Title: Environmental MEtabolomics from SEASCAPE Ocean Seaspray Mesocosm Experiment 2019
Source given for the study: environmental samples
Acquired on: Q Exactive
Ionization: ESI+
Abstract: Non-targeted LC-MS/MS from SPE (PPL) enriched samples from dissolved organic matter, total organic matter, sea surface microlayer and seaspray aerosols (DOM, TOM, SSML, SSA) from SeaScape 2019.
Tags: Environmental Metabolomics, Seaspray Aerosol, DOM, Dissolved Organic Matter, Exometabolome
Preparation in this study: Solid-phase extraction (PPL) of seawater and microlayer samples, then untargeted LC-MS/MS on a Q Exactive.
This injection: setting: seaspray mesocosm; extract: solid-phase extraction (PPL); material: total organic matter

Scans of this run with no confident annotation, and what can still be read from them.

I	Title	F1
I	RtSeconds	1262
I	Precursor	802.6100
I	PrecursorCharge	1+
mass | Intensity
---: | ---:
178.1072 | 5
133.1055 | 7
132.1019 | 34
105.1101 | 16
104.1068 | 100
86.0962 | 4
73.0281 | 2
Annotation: Tentative composition C48H82NO8+.

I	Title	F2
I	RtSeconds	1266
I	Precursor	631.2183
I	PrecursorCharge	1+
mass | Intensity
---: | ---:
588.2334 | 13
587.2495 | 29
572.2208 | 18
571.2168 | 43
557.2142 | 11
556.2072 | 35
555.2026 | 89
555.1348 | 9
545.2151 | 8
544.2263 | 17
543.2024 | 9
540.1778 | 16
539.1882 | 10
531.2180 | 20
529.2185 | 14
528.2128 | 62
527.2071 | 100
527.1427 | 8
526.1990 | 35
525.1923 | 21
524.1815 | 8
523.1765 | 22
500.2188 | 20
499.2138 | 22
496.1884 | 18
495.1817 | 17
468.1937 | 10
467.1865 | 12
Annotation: Tentative composition C36H31N4O7+. This scan alone may not settle the call.

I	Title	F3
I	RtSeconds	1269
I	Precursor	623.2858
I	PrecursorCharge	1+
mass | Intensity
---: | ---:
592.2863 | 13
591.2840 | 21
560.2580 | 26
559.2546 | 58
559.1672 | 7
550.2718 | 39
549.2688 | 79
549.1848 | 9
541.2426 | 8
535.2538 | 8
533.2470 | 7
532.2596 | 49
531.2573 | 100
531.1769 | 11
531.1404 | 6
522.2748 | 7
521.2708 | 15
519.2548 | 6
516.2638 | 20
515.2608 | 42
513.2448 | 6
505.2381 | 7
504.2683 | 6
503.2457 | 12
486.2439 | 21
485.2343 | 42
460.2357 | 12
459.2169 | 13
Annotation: Tentative composition C36H39N4O6+.

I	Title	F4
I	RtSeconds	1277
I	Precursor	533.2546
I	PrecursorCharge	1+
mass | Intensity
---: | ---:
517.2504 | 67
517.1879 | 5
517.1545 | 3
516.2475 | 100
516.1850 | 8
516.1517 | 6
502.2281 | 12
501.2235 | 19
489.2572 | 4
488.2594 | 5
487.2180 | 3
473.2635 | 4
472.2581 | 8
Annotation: Tentative composition C33H33N4O3+.

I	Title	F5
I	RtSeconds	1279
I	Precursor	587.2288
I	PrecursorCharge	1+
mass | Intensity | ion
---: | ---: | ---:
553.8105 | 2 | 
543.2551 | 43 | 
543.1724 | 5 | 
527.2073 | 59 | C33H27N4O3+
527.1429 | 6 | 
514.2443 | 2 | 
513.2072 | 8 | 
511.2127 | 100 | C33H27N4O2+
511.1514 | 7 | 
511.1193 | 6 | 
509.2140 | 5 | 
501.2388 | 3 | 
500.2226 | 16 | C34H30NO3+
499.2121 | 15 | C32H27N4O2+
496.2031 | 10 | C33H26N3O2+
487.2118 | 13 | C31H27N4O2+
486.2137 | 5 | 
484.2270 | 22 | C34H30NO2+
483.2178 | 68 | 
482.2097 | 26 | 
481.2049 | 14 | C34H27NO2+•
468.2057 | 3 | 
456.2303 | 9 | 
455.2240 | 19 | C31H27N4+
273.7072 | 2 | 
249.0621 | 2 | 
119.8796 | 3 | 
105.0602 | 2 | 
Annotation: Tentative composition C35H31N4O5+. Estimated probability 0.57.
Candidates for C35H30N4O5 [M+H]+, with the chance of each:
  C=CC1=C(C)c2cc3[nH]c(cc4nc(c5c6[nH]c(cc1n2)c(C)c6C(O)=C5C(=O)OC)C(C=CC(=O)O)=C4C)c(C)c3C=C 30%
  C=CC1=C(C)c2cc3[nH]c(c(C=CC4OO4)c3C)c3c4nc(cc5[nH]c(cc1n2)c(C)c5C=C)C(C)=C4C(=O)C3C(=O)OC 11%
  something else 59%

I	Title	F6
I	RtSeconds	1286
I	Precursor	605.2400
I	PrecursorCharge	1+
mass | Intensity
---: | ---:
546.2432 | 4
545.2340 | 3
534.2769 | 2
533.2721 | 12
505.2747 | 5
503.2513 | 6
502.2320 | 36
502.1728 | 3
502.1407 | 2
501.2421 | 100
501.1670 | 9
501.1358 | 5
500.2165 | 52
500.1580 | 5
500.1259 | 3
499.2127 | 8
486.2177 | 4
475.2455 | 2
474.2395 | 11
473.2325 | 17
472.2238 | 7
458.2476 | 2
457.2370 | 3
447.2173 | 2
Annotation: Tentative composition C35H33N4O6+. Another ion of the same compound would help confirm this.

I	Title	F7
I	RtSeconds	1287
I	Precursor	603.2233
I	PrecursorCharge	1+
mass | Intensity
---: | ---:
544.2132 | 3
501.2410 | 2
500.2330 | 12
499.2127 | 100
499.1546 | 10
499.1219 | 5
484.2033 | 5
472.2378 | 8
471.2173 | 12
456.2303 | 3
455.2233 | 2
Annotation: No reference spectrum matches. Formula candidates: C35H31N4O6+, score 0.11.

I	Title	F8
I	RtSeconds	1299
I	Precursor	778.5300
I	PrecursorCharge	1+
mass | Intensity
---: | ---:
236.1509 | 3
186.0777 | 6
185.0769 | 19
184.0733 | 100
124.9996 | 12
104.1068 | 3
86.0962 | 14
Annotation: Tentative composition C44H75NO8P+. What was isolated is the M+2 isotope of that ion. Estimated probability 0.52.

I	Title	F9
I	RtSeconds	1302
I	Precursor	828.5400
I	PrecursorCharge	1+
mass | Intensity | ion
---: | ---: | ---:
186.0779 | 9 | 
185.0770 | 23 | 
184.0734 | 100 | C5H15NO4P+
124.9997 | 11 | C2H6O4P+
104.1069 | 2 | 
98.9840 | 3 | 
87.0995 | 3 | 
86.0963 | 12 | C5H12N+
Annotation: Tentative composition C44H79NO11P+. Estimated probability 0.87.

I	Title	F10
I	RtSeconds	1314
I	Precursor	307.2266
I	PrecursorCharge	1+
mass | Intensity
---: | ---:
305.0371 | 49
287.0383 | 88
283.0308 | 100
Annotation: Tentative composition C19H31O3+.

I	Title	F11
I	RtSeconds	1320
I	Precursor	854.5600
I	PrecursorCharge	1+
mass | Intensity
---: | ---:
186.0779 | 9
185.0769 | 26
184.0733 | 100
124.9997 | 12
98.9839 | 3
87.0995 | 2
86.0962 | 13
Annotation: Tentatively the lipid PC 42:10;O (C50H80NO9P, [M+H-H2O]+). What was isolated is the M+2 isotope of that ion. Estimated probability 0.51.

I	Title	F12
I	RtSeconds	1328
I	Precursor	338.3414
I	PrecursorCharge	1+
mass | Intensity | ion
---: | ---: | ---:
338.3421 | 65 | precursor
321.3150 | 28 | C22H41O+
303.3047 | 37 | C22H39+
177.1639 | 19 | C13H21+
163.1483 | 29 | C12H19+
149.1326 | 42 | C11H17+
142.1227 | 20 | C8H16NO+
139.1118 | 23 | C9H15O+
135.1169 | 56 | C10H15+
128.1070 | 35 | C7H14NO+
125.0961 | 28 | C8H13O+
123.1168 | 27 | C9H15+
121.1011 | 42 | C9H13+
114.0913 | 54 | C6H12NO+
111.1167 | 56 | C8H15+
111.0803 | 34 | C7H11O+
109.1011 | 46 | C8H13+
107.0854 | 28 | C8H11+
100.0755 | 40 | C5H10NO+
97.1010 | 100 | C7H13+
97.0646 | 28 | C6H9O+
95.0854 | 60 | C7H11+
85.1010 | 26 | C6H13+
83.0853 | 90 | C6H11+
81.0697 | 40 | C6H9+
71.0854 | 32 | C5H11+
69.0697 | 59 | C5H9+
57.0697 | 20 | C4H9+
Annotation: C22H44NO+; most likely C22H43NO as [M+H]+. No structure assigned. Estimated probability 0.96.

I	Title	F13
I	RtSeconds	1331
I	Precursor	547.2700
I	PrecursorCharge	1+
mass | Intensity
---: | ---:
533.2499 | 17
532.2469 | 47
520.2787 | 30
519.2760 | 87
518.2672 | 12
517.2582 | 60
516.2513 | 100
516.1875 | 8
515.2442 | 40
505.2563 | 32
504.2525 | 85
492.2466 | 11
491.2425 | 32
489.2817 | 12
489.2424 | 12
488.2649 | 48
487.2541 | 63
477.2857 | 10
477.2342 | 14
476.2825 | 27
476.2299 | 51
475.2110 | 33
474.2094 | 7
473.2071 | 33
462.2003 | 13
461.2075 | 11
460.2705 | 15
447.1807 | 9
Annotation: Tentative composition C34H35N4O3+.

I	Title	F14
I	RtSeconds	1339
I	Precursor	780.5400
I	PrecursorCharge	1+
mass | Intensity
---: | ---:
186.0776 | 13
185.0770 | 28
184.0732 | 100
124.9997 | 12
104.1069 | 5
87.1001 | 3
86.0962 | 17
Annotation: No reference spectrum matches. Formula: undetermined. Fragments with one fitting formula: 104.1069 C5H14NO+, 86.0962 C5H12N+.

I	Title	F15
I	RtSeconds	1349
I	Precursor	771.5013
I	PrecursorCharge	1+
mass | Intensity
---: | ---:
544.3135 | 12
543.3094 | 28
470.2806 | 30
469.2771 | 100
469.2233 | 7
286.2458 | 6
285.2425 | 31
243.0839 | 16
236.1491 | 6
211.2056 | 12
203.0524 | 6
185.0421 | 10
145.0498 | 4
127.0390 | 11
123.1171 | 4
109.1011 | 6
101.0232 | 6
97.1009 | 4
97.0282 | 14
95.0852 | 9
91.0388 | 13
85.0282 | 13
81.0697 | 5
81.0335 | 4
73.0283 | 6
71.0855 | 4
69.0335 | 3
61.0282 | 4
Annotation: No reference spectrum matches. Formula: undetermined. Fragments with one fitting formula: 127.0390 C6H7O3+, 109.1011 C8H13+, 101.0232 C4H5O3+, 97.0282 C5H5O2+, 95.0852 C7H11+, 91.0388 C3H7O3+, 85.0282 C4H5O2+, 73.0283 C3H5O2+.

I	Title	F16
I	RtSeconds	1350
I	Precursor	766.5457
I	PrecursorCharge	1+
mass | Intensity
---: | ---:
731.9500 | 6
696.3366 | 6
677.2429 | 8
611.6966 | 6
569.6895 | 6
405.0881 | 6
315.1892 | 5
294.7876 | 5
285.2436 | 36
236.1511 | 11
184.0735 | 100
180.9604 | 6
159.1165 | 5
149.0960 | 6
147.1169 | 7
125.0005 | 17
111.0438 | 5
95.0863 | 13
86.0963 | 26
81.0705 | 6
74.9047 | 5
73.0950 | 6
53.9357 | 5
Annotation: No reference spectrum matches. Formula: undetermined. Fragments with one fitting formula: 159.1165 C12H15+, 149.0960 C10H13O+, 147.1169 C11H15+, 111.0438 C6H7O2+, 86.0963 C5H12N+.

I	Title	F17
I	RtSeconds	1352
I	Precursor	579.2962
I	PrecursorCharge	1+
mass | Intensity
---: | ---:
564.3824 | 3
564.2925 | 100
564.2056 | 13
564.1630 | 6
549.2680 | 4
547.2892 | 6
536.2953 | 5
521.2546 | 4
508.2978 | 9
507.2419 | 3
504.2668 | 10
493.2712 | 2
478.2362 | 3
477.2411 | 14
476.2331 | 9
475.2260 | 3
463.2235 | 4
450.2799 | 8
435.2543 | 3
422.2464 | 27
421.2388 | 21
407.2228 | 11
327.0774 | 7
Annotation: Ion formula C35H39N4O4+; adduct and structure open. This scan alone may not settle the call. Some main peaks are unassigned, so the spectrum may be mixed.

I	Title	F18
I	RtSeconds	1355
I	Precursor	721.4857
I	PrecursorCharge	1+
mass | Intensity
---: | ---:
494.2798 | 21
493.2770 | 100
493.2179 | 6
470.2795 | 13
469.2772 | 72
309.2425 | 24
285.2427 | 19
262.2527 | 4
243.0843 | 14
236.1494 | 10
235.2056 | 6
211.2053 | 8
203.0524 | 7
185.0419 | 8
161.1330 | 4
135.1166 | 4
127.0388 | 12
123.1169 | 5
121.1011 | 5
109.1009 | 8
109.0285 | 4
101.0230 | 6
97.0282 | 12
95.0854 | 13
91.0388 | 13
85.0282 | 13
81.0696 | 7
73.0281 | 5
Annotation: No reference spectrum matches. Formula: undetermined. Fragments with one fitting formula: 127.0388 C6H7O3+, 121.1011 C9H13+, 109.1009 C8H13+, 101.0230 C4H5O3+, 97.0282 C5H5O2+, 95.0854 C7H11+, 91.0388 C3H7O3+, 85.0282 C4H5O2+, 81.0696 C6H9+, 73.0281 C3H5O2+.

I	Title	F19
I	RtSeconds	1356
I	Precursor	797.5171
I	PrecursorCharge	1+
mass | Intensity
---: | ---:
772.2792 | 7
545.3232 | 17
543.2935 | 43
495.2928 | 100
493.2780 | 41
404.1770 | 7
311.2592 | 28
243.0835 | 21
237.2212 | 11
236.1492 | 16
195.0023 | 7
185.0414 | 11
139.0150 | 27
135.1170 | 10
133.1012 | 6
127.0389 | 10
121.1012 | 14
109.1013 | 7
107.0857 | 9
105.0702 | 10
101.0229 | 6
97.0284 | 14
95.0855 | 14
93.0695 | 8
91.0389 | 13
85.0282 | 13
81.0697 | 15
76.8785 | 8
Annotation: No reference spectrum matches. Formula: undetermined. Fragments with one fitting formula: 135.1170 C10H15+, 133.1012 C10H13+, 127.0389 C6H7O3+, 121.1012 C9H13+, 109.1013 C8H13+, 107.0857 C8H11+, 105.0702 C8H9+, 101.0229 C4H5O3+, 97.0284 C5H5O2+, 95.0855 C7H11+, 93.0695 C7H9+, 91.0389 C3H7O3+, 85.0282 C4H5O2+, 81.0697 C6H9+.
